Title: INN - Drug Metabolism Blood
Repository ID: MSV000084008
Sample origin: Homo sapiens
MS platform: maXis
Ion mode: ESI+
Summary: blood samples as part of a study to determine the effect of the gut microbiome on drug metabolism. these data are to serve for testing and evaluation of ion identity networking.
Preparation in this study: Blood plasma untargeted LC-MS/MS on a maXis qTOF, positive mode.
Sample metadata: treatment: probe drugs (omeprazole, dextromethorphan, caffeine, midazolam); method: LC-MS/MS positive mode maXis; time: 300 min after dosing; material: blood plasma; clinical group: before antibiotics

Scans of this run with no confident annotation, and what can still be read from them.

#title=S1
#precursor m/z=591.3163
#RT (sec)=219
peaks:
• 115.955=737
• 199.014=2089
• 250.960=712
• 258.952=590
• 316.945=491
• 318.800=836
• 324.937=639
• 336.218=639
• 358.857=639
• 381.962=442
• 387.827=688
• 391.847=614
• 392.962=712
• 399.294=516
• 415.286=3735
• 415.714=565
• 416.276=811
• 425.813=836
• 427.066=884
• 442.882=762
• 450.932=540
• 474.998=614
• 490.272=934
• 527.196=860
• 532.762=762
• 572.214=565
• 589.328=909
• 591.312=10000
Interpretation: Best ion formula, uncertain: C30H48NaO10+. A better scan would help confirm this.

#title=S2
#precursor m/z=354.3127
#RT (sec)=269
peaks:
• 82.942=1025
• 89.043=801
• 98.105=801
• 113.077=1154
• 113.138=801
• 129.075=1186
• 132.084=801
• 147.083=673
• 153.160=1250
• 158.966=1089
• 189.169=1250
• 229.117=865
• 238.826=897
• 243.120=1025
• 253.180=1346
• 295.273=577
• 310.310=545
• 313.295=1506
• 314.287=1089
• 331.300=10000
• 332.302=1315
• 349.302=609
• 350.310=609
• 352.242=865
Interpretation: Best ion formula, uncertain: C23H41NNa+. Another ion of the same compound would help confirm this. Some main peaks are unassigned, so the spectrum may be mixed.

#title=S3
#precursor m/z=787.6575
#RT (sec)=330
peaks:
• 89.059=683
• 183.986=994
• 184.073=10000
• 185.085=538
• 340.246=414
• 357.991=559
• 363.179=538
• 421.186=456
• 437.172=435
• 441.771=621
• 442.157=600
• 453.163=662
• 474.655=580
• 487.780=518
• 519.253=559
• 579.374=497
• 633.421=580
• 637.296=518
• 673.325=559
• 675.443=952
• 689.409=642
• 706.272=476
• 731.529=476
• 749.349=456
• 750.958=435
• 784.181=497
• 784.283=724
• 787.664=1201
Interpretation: Likely the lipid SM 40:2;O2 (C45H89N2O6P, [M+H]+). The selected precursor is its M+2 isotope peak.

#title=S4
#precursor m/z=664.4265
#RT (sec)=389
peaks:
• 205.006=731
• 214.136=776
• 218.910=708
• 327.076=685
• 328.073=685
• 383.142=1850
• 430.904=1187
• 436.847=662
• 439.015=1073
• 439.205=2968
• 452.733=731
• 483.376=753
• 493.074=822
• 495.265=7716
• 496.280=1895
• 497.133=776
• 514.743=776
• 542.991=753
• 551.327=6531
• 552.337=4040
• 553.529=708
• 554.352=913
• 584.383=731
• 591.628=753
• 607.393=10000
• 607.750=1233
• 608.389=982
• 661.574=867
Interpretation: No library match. Candidate ion formulas, none certain: C33H62NO12+ (score 0.13, explains 65%).

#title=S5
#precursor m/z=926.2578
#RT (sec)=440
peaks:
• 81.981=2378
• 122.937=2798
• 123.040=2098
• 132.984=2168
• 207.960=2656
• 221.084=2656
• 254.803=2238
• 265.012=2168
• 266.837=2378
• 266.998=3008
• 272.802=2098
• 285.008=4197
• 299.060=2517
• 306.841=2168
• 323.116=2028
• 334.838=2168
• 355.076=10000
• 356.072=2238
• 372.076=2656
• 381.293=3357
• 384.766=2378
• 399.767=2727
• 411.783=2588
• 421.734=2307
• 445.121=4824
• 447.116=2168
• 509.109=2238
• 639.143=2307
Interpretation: Reads as siloxane background ion. A better scan would help confirm this.

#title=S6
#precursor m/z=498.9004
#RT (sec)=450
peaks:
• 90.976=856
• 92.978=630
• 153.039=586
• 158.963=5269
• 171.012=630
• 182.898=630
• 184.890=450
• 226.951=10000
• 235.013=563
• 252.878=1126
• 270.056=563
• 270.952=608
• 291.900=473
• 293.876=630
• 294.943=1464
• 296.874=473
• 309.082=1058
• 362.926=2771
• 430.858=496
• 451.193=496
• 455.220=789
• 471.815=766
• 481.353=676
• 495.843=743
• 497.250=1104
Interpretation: Reads as inorganic or metal-containing ion.
